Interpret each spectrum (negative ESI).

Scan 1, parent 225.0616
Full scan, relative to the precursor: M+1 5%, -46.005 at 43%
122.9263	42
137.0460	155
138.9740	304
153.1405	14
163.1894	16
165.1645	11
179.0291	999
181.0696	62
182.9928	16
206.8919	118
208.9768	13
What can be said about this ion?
Best ion formula, uncertain: C7H13O8-. Much of the strong signal is not assigned to this ion. tR 25.0 min. Energy setting: 35.

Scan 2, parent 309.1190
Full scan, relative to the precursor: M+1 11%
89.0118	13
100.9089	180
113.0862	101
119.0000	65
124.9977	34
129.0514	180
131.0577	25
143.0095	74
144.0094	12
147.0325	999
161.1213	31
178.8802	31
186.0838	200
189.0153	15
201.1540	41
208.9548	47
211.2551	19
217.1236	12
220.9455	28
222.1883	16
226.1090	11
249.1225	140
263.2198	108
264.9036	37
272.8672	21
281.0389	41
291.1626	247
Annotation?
Best ion formula, uncertain: C12H21O9-. A better scan would help confirm this. Much of the strong signal is not assigned to this ion. tR 25.0 min. Energy setting: 35.

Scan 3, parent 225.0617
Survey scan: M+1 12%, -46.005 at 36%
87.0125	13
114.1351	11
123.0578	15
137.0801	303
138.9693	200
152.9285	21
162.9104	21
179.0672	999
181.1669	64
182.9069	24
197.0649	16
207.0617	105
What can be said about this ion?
Best ion formula, uncertain: C7H13O8-. A better scan would help confirm this. Much of the strong signal is not assigned to this ion. tR 25.0 min. Energy setting: 35.

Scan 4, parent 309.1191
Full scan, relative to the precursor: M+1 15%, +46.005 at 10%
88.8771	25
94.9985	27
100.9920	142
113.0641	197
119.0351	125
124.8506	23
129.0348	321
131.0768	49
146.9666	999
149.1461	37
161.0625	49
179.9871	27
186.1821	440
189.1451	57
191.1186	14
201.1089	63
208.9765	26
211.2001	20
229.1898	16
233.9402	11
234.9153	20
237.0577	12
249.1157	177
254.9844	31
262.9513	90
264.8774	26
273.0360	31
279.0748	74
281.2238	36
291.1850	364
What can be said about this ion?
Best ion formula, uncertain: C12H21O9-. A better scan would help confirm this. Much of the strong signal is not assigned to this ion. tR 25.1 min. Energy setting: 35.

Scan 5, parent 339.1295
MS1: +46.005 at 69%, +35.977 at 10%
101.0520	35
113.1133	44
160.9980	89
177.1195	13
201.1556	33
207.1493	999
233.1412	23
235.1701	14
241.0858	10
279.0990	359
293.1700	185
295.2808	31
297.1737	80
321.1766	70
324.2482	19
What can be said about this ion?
Composition C13H23O10-; not identified further. A better scan would help confirm this. Much of the strong signal is not assigned to this ion. tR 25.2 min. Energy setting: 35.

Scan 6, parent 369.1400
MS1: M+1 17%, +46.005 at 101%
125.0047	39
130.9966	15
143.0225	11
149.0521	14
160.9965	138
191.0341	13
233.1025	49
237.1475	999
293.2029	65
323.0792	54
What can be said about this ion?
Best ion formula, uncertain: C14H25O11-. A better scan would help confirm this. Much of the strong signal is not assigned to this ion. tR 25.4 min. Energy setting: 35.

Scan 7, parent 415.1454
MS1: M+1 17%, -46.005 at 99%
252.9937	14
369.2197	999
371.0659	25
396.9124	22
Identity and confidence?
Best ion formula, uncertain: C15H27O13-. This ion alone may not settle the call. Much of the strong signal is not assigned to this ion. tR 25.4 min. Energy setting: 35.

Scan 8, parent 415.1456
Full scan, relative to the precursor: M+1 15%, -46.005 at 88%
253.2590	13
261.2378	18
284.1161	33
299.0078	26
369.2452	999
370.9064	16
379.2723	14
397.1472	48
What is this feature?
Best ion formula, uncertain: C15H27O13-. This ion alone may not settle the call. Much of the strong signal is not assigned to this ion. tR 25.5 min. Energy setting: 35.

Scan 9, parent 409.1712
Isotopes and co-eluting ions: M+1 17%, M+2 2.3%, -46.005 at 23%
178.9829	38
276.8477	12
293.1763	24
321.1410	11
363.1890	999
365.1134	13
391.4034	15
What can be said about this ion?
Best ion formula, uncertain: C17H29O11-. A better scan would help confirm this. Much of the strong signal is not assigned to this ion. tR 25.5 min. Energy setting: 35.

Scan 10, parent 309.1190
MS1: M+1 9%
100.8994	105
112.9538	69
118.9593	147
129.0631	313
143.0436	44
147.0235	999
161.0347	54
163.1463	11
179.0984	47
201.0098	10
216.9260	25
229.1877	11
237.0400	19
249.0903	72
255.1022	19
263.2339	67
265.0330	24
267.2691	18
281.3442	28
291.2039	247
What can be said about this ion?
Best ion formula, uncertain: C12H21O9-. This ion alone may not settle the call. tR 25.5 min. Energy setting: 35.

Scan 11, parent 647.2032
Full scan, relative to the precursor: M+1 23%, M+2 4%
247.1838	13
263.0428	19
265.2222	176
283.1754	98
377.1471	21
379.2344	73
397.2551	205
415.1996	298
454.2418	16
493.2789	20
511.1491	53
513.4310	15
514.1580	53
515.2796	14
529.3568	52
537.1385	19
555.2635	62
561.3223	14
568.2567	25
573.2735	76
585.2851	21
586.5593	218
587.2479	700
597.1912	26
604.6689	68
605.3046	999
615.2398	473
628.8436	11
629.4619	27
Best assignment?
Best ion formula, uncertain: C24H39O20-. Much of the strong signal is not assigned to this ion. tR 25.8 min. Energy setting: 35.

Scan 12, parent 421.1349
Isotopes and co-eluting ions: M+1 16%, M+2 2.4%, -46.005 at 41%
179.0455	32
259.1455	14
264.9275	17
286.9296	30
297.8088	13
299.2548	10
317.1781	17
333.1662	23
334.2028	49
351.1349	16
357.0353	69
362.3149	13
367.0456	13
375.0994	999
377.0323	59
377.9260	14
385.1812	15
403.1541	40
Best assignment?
Composition C17H25O12-; not identified further. A better scan would help confirm this. Much of the strong signal is not assigned to this ion. tR 25.8 min. Energy setting: 35.

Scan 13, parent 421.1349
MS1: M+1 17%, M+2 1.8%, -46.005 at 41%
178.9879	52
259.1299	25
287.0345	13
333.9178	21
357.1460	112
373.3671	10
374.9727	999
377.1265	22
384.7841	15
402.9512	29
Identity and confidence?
Composition C17H25O12-; not identified further. A better scan would help confirm this. Much of the strong signal is not assigned to this ion. tR 25.9 min. Energy setting: 35.

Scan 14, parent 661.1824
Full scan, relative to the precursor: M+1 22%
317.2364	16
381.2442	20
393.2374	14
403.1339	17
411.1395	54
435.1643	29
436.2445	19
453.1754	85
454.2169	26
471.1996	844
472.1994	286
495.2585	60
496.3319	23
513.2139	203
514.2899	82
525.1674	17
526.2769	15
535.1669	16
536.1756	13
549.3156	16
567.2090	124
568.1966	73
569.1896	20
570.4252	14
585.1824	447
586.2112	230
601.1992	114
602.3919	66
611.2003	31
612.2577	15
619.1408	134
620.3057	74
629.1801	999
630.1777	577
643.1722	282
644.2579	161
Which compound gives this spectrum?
Neutral losses: H2O to 643.1722. tR 26.1 min. Energy setting: 35.

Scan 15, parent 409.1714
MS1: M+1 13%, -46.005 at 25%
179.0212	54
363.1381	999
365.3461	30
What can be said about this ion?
Best ion formula, uncertain: C17H29O11-. A better scan would help confirm this. Much of the strong signal is not assigned to this ion. tR 26.1 min. Energy setting: 35.

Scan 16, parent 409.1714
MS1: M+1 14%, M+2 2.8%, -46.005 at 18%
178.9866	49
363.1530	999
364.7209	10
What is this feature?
Best ion formula, uncertain: C17H29O11-. A better scan would help confirm this. Much of the strong signal is not assigned to this ion. tR 26.2 min. Energy setting: 35.

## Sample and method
Listed for the study as a whole: Petroselinum crispum, blank sample
Instrument: LTQ-FT (Thermo Fisher Scientific)
This injection: organism: Petroselinum crispum; cultivar: Paramount; treatment: greenhouse grown, 34S labeled; tissue: shoot
Study: LC-MS analysis of parsley
Accession: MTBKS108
